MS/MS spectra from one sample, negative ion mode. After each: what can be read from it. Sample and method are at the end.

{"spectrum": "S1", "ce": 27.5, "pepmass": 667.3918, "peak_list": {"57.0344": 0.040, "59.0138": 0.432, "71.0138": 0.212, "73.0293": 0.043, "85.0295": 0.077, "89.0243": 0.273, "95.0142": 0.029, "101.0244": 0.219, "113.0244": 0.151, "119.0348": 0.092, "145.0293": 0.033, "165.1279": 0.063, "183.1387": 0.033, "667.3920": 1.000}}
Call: Ion formula probably C32H59O14-.
Peaks: 57.0344 C3H5O-; 59.0138 C2H3O2-; 71.0138 C3H3O2-; 73.0293 C3H5O2-; 85.0295 C4H5O2-; 89.0243 C3H5O3-; 95.0142 C5H3O2-; 101.0244 C4H5O3-; 113.0244 C5H5O3-; 119.0348 C4H7O4-; 145.0293 C9H5O2-; 165.1279 C11H17O-; 183.1387 C11H19O2-; 667.3920 C32H59O14- precursor

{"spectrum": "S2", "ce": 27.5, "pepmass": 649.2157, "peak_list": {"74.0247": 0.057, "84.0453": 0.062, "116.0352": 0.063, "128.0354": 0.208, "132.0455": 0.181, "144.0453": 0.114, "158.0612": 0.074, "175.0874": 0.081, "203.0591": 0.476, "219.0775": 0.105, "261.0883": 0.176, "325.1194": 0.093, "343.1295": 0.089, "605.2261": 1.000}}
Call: Neutral losses: CO2 to 605.2261. Low-mass fragments fit 128.0354 C5H6NO3-, 116.0352 C4H6NO3-, 84.0453 C4H6NO-, 74.0247 C2H4NO2-.

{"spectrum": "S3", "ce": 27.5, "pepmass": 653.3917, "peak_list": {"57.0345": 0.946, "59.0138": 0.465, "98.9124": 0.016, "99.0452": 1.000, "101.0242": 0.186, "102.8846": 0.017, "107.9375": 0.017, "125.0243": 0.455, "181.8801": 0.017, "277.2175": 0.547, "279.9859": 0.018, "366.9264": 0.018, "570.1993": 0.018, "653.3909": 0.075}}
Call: Ranked ion formulas (unconfirmed): C35H57O11-, score 0.59; C36H53N4O7-, score 0.10. Assuming C35H57O11-: assigned ions: 277.2175 C18H29O2-, 125.0243 C6H5O3-, 101.0242 C4H5O3-, 99.0452 C5H7O2-, 59.0138 C2H3O2-, 57.0345 C3H5O-.

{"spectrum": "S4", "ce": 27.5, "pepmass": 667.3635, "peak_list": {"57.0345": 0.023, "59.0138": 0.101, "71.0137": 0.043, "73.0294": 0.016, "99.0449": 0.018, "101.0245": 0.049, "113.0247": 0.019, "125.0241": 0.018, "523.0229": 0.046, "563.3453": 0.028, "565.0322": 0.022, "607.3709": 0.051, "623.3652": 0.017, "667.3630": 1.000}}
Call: Low-mass fragments fit 113.0247 C5H5O3-, 101.0245 C4H5O3-, 99.0449 C5H7O2-, 73.0294 C3H5O2-, 71.0137 C3H3O2-, 59.0138 C2H3O2-, 57.0345 C3H5O-. Commonly read as 113.0247 (hexuronic acid or hexose fragment), though other structures fit.

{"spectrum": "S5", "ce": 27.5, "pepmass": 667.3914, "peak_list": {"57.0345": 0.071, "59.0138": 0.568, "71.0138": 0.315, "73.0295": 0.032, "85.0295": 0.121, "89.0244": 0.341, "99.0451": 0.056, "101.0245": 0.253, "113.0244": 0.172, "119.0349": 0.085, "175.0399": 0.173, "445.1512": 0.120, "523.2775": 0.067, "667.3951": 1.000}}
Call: Ion formula probably C32H59O14-.
Peaks: 57.0345 C3H5O-; 59.0138 C2H3O2-; 71.0138 C3H3O2-; 73.0295 C3H5O2-; 85.0295 C4H5O2-; 89.0244 C3H5O3-; 99.0451 C5H7O2-; 101.0245 C4H5O3-; 113.0244 C5H5O3-; 119.0349 C4H7O4-; 175.0399 C10H7O3-; 523.2775 C24H43O12-; 667.3951 C32H59O14- precursor

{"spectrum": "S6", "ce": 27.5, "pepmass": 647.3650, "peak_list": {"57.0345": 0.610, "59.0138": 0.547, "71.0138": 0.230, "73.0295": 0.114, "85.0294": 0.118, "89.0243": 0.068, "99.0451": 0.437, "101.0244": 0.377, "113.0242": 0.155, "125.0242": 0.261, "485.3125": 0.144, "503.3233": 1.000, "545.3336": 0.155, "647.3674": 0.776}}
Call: Ion formula probably C32H55O13-.
Peaks: 57.0345 C3H5O-; 59.0138 C2H3O2-; 71.0138 C3H3O2-; 73.0295 C3H5O2-; 85.0294 C4H5O2-; 89.0243 C3H5O3-; 99.0451 C5H7O2-; 101.0244 C4H5O3-; 113.0242 C5H5O3-; 125.0242 C6H5O3-; 485.3125 C26H45O8-; 503.3233 C26H47O9-; 545.3336 C28H49O10-; 647.3674 C32H55O13- precursor

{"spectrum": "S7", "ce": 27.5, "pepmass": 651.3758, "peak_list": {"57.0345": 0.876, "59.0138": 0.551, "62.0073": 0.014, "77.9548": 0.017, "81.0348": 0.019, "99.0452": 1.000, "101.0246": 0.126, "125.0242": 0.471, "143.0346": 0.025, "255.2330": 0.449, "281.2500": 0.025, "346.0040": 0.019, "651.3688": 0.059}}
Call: Ion formula probably C35H55O11-.
Peaks: 57.0345 C3H5O-; 59.0138 C2H3O2-; 99.0452 C5H7O2-; 101.0246 C4H5O3-; 125.0242 C6H5O3-; 255.2330 C16H31O2-; 651.3688 C35H55O11- precursor

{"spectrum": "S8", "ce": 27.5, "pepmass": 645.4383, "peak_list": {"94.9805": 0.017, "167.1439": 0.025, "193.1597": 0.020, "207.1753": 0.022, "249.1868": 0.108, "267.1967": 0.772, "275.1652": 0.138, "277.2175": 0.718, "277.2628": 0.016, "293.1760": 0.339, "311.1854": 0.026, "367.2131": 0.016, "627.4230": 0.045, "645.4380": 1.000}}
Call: Ranked ion formulas (unconfirmed): C38H61O8-, score 0.56. The first would be C38H62O8 as [M-H]-. Assuming C38H61O8-: assigned ions: 293.1760 C17H25O4-, 277.2175 C18H29O2-, 275.1652 C17H23O3-, 267.1967 C16H27O3-, 249.1868 C16H25O2-.

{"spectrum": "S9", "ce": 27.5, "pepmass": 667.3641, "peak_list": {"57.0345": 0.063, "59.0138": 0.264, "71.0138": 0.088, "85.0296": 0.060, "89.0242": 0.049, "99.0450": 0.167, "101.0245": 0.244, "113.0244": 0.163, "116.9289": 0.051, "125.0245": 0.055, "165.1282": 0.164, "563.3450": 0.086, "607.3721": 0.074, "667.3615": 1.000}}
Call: Low-mass fragments fit 125.0245 C6H5O3-, 113.0244 C5H5O3-, 101.0245 C4H5O3-, 99.0450 C5H7O2-, 89.0242 C3H5O3-, 85.0296 C4H5O2-, 71.0138 C3H3O2-, 59.0138 C2H3O2-, 57.0345 C3H5O-. Commonly read as 113.0244 (hexuronic acid or hexose fragment), 89.0242 (lactate), though other structures fit.

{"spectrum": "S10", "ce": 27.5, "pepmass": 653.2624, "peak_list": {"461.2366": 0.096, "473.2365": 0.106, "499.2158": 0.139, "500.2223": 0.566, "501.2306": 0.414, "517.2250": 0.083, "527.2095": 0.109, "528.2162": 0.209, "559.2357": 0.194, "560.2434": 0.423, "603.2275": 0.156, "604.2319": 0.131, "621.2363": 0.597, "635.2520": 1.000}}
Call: Neutral losses: H2O to 635.2520, CH4O to 621.2363. Ranked ion formulas (unconfirmed): C36H37N4O8-, score 0.13.

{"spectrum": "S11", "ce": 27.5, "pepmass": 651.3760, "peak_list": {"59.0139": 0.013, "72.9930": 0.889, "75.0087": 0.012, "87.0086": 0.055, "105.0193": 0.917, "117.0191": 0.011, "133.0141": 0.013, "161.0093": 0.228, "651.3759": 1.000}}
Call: Ranked ion formulas (unconfirmed): C35H55O11-, score 0.62; C36H51N4O7-, score 0.11. Assuming C35H55O11-: fragment formulas: 161.0093 C5H5O6-, 105.0193 C3H5O4-, 87.0086 C3H3O3-, 72.9930 C2HO3-.

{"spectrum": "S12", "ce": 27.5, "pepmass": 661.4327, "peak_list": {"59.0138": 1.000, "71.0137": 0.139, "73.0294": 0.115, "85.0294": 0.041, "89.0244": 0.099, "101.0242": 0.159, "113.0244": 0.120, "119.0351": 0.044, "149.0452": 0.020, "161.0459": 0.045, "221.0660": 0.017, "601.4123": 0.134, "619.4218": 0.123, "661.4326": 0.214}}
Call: Neutral losses: C2H2O to 619.4218, C2H4O2 to 601.4123. Ranked ion formulas (unconfirmed): C38H61O9-, score 0.88. The first would be C38H62O9 as [M-H]-. Assuming C38H61O9-: main product ions: 619.4218 C36H59O8-, 601.4123 C36H57O7-, 161.0459 C6H9O5-, 119.0351 C4H7O4-, 113.0244 C5H5O3-, 101.0242 C4H5O3-, 89.0244 C3H5O3-, 85.0294 C4H5O2-, 73.0294 C3H5O2-, 71.0137 C3H3O2-, 59.0138 C2H3O2-.

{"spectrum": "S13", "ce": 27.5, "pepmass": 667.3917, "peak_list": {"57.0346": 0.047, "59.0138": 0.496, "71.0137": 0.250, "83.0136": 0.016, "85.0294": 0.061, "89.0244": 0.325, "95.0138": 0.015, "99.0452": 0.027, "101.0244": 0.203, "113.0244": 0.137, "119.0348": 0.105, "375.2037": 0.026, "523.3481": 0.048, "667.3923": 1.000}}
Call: Ion formula probably C32H59O14-.
Peaks: 57.0346 C3H5O-; 59.0138 C2H3O2-; 71.0137 C3H3O2-; 85.0294 C4H5O2-; 89.0244 C3H5O3-; 99.0452 C5H7O2-; 101.0244 C4H5O3-; 113.0244 C5H5O3-; 119.0348 C4H7O4-; 375.2037 C18H31O8-; 523.3481 C26H51O10-; 667.3923 C32H59O14- precursor

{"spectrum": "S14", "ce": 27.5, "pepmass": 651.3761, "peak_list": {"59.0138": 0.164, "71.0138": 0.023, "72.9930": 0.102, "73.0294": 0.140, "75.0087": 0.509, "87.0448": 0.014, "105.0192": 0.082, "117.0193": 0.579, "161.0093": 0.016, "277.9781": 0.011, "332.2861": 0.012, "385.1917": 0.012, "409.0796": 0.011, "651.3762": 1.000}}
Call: Ranked ion formulas (unconfirmed): C35H55O11-, score 0.60; C36H51N4O7-, score 0.11. Assuming C35H55O11-: fragments: 117.0193 C4H5O4-, 105.0192 C3H5O4-, 75.0087 C2H3O3-, 73.0294 C3H5O2-, 72.9930 C2HO3-, 59.0138 C2H3O2-.

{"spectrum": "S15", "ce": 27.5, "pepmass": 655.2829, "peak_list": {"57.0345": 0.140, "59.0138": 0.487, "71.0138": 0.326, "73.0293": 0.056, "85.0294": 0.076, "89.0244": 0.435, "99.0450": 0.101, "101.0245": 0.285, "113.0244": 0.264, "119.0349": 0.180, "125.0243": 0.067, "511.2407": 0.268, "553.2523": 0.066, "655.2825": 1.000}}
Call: Ranked ion formulas (unconfirmed): C28H47O17-, score 0.74. Assuming C28H47O17-: peaks explained: 553.2523 C24H41O14-, 511.2407 C22H39O13-, 125.0243 C6H5O3-, 119.0349 C4H7O4-, 113.0244 C5H5O3-, 101.0245 C4H5O3-, 99.0450 C5H7O2-, 89.0244 C3H5O3-, 85.0294 C4H5O2-, 73.0293 C3H5O2-, 71.0138 C3H3O2-, 59.0138 C2H3O2-, 57.0345 C3H5O-.

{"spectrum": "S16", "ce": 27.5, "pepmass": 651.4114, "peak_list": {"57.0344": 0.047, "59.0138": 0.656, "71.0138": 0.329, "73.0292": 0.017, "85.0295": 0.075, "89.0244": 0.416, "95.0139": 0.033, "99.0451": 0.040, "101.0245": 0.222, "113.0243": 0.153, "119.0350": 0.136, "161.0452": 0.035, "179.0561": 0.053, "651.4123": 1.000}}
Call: Ion C36H59O10-, likely [M-H]- of C36H60O10; structure open.
Peaks: 57.0344 C3H5O-; 59.0138 C2H3O2-; 71.0138 C3H3O2-; 85.0295 C4H5O2-; 89.0244 C3H5O3-; 95.0139 C5H3O2-; 99.0451 C5H7O2-; 101.0245 C4H5O3-; 113.0243 C5H5O3-; 119.0350 C4H7O4-; 161.0452 C6H9O5-; 179.0561 C6H11O6-; 651.4123 C36H59O10- precursor

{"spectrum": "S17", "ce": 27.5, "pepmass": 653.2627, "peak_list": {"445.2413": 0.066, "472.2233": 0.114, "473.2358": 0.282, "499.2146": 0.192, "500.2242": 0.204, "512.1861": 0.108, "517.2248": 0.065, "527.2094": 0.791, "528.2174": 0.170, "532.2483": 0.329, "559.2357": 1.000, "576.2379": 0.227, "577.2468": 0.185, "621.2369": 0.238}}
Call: Neutral losses: CH4O to 621.2369. Ranked ion formulas (unconfirmed): C36H37N4O8-, score 0.10.

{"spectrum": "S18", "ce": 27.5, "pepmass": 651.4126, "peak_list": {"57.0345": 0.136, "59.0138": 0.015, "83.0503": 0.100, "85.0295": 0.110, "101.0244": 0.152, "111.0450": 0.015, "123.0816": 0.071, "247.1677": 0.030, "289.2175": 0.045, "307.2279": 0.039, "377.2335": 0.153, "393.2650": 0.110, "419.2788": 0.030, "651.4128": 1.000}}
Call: Ion formula probably C36H59O10-.
Peaks: 57.0345 C3H5O-; 59.0138 C2H3O2-; 83.0503 C5H7O-; 85.0295 C4H5O2-; 101.0244 C4H5O3-; 111.0450 C6H7O2-; 123.0816 C8H11O-; 289.2175 C19H29O2-; 307.2279 C19H31O3-; 377.2335 C22H33O5-; 393.2650 C23H37O5-; 651.4128 C36H59O10- precursor

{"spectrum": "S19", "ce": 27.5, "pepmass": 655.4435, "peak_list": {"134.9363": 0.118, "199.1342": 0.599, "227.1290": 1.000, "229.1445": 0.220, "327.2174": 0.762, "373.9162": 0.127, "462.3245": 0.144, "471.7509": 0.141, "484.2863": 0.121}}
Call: The ion at 327.2174 would be the monomer if this is a proton-bound dimer. Ranked ion formulas (unconfirmed): C37H59N4O6-, score 0.22.

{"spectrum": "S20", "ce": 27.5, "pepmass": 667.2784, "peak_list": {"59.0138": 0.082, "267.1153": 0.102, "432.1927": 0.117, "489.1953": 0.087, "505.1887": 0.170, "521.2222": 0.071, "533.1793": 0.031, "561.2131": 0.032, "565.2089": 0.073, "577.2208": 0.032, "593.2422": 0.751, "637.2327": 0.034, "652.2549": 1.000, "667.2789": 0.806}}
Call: Ion formula probably C37H39N4O8-. Likely class: Tetrapyrroles and derivatives.
Peaks: 59.0138 C2H3O2-; 267.1153 C16H15N2O2-; 432.1927 C25H26N3O4-; 565.2089 C32H29N4O6-; 593.2422 C34H33N4O6- (C3H6O2 lost); 652.2549 C36H36N4O8-•; 667.2789 C37H39N4O8- precursor

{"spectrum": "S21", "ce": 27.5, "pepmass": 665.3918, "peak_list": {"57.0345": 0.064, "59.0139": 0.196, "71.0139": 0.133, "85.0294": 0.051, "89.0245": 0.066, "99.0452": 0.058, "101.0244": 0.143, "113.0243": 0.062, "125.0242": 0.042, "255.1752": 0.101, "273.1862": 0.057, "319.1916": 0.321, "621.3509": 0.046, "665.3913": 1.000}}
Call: Ion formula probably C36H57O11-.
Peaks: 57.0345 C3H5O-; 59.0139 C2H3O2-; 71.0139 C3H3O2-; 85.0294 C4H5O2-; 89.0245 C3H5O3-; 99.0452 C5H7O2-; 101.0244 C4H5O3-; 113.0243 C5H5O3-; 125.0242 C6H5O3-; 255.1752 C18H23O-; 273.1862 C18H25O2-; 319.1916 C19H27O4-; 665.3913 C36H57O11- precursor

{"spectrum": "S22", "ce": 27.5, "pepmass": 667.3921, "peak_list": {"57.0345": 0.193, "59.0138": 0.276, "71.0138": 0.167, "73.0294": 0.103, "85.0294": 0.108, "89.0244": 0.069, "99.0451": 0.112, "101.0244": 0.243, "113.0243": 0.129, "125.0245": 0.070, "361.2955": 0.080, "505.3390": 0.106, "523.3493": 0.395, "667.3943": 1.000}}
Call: Neutral losses: C6H10O5 to 505.3390. Ranked ion formulas (unconfirmed): C32H59O14-, score 0.65. Assuming C32H59O14-: assigned ions: 523.3493 C26H51O10-, 505.3390 C26H49O9-, 361.2955 C20H41O5-, 125.0245 C6H5O3-, 113.0243 C5H5O3-, 101.0244 C4H5O3-, 99.0451 C5H7O2-, 89.0244 C3H5O3-, 85.0294 C4H5O2-, 73.0294 C3H5O2-, 71.0138 C3H3O2-, 59.0138 C2H3O2-, 57.0345 C3H5O-.

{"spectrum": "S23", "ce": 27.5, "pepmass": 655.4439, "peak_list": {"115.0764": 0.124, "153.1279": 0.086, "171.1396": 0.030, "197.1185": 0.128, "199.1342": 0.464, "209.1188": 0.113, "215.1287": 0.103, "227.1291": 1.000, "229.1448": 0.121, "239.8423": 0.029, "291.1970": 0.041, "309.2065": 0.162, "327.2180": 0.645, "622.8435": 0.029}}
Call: The ion at 327.2180 would be the monomer if this is a proton-bound dimer. Low-mass fragments fit 115.0764 C6H11O2-. Ranked ion formulas (unconfirmed): C37H59N4O6-, score 0.15.

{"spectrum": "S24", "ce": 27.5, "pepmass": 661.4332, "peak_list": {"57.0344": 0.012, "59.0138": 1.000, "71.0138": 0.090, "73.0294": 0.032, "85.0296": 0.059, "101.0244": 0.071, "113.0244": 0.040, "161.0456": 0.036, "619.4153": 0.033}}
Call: Ranked ion formulas (unconfirmed): C38H61O9-, score 0.71; C39H57N4O5-, score 0.11. The first would be C38H62O9 as [M-H]-. Assuming C38H61O9-: fragment formulas: 113.0244 C5H5O3-, 101.0244 C4H5O3-, 85.0296 C4H5O2-, 71.0138 C3H3O2-, 59.0138 C2H3O2-.

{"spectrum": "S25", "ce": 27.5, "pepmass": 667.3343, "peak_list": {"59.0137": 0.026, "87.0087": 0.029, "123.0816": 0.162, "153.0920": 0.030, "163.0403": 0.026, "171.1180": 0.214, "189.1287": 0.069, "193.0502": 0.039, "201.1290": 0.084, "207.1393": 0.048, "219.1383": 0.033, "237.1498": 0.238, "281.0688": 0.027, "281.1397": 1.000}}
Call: Low-mass fragments fit 171.1180 C13H15-, 123.0816 C8H11O-. Ranked ion formulas (unconfirmed): C35H47N4O9-, score 0.16.

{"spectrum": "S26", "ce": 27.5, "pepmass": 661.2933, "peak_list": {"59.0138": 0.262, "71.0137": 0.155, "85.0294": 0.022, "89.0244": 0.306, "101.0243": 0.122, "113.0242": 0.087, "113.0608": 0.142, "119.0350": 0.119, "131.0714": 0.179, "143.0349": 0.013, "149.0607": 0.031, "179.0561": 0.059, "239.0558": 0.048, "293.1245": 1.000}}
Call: Ranked ion formulas (unconfirmed): C27H49O18-, score 0.79. Assuming C27H49O18-: assigned ions: 293.1245 C12H21O8-, 239.0558 C11H11O6-, 179.0561 C6H11O6-, 131.0714 C6H11O3-, 119.0350 C4H7O4-, 113.0608 C6H9O2-, 113.0242 C5H5O3-, 101.0243 C4H5O3-, 89.0244 C3H5O3-, 71.0137 C3H3O2-, 59.0138 C2H3O2-.

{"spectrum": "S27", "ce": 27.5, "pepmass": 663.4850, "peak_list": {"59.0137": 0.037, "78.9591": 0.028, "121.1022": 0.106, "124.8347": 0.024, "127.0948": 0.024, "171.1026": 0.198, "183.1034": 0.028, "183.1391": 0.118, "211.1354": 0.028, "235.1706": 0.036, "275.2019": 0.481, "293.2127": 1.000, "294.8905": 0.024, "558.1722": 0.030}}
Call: Ranked ion formulas (unconfirmed): C39H67O8-, score 0.86. The first would be C39H68O8 as [M-H]-. Assuming C39H67O8-: fragment formulas: 293.2127 C18H29O3-, 275.2019 C18H27O2-, 183.1391 C11H19O2-, 171.1026 C9H15O3-, 121.1022 C9H13-.

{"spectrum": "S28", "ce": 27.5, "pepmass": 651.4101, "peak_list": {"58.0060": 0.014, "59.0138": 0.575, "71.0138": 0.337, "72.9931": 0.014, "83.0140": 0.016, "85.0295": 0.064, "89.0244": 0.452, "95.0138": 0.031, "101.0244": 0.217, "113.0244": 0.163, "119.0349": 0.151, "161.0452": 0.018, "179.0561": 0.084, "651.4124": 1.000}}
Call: Ion C36H59O10-, likely [M-H]- of C36H60O10; structure open.
Peaks: 59.0138 C2H3O2-; 71.0138 C3H3O2-; 85.0295 C4H5O2-; 89.0244 C3H5O3-; 95.0138 C5H3O2-; 101.0244 C4H5O3-; 113.0244 C5H5O3-; 119.0349 C4H7O4-; 179.0561 C6H11O6-; 651.4124 C36H59O10- precursor

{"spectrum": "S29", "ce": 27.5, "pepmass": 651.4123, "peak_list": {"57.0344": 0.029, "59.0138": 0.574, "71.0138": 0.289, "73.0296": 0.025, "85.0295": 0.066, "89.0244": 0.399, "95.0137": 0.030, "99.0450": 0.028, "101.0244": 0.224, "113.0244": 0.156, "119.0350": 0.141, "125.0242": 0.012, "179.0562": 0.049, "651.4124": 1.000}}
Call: Ion C36H59O10-, likely [M-H]- of C36H60O10; structure open.
Peaks: 57.0344 C3H5O-; 59.0138 C2H3O2-; 71.0138 C3H3O2-; 73.0296 C3H5O2-; 85.0295 C4H5O2-; 89.0244 C3H5O3-; 95.0137 C5H3O2-; 99.0450 C5H7O2-; 101.0244 C4H5O3-; 113.0244 C5H5O3-; 119.0350 C4H7O4-; 179.0562 C6H11O6-; 651.4124 C36H59O10- precursor

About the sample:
Source given for the study: Astragalus membranaceus
Mass spectrometer: Q Exactive
Project: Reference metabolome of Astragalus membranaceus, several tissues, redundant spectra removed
